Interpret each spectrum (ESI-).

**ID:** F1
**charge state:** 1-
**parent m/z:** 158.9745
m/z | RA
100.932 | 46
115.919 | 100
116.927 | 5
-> Reads as inorganic or metal-containing ion. Estimated probability 0.80. Eluted at 4.1 min. CE 30.

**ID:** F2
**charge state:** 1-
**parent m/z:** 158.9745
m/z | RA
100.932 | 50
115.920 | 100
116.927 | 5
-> Reads as inorganic or metal-containing ion. Estimated probability 0.80. Eluted at 3.9 min. CE 30.

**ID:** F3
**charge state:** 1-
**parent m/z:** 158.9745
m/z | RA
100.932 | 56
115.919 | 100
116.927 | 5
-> Reads as inorganic or metal-containing ion. Estimated probability 0.80. Eluted at 3.9 min. CE 30.

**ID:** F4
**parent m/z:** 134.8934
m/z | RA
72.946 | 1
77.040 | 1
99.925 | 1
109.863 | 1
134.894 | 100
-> Reads as inorganic or metal-containing ion. Estimated probability 0.65. Eluted at 4.1 min. CE 30.

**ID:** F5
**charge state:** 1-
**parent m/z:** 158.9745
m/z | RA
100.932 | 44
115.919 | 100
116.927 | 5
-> Reads as inorganic or metal-containing ion. Estimated probability 0.80. Eluted at 4.0 min. CE 30.

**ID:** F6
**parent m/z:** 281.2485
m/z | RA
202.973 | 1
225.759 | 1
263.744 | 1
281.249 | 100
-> Ion formula C18H33O2-; adduct and structure open. May be an in-source fragment. Eluted at 4.0 min. CE 30.

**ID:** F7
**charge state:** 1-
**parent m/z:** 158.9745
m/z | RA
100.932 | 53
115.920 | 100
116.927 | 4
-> Reads as inorganic or metal-containing ion. Estimated probability 0.80. Eluted at 3.9 min. CE 30.

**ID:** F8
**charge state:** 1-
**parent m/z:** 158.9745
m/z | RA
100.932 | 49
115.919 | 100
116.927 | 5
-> Reads as inorganic or metal-containing ion. Estimated probability 0.80. Eluted at 4.0 min. CE 30.

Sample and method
Sample origin: Homo sapiens
Acquired on: Thermo Q Exactive HF hybrid Orbitrap
This injection: material: iPSC-derived cardiomyocytes; mass range: lowmz; time: 12 days; genotype: wild type; treatment: fatty acid supplementation; method: reversed phase C18, negative mode
Study: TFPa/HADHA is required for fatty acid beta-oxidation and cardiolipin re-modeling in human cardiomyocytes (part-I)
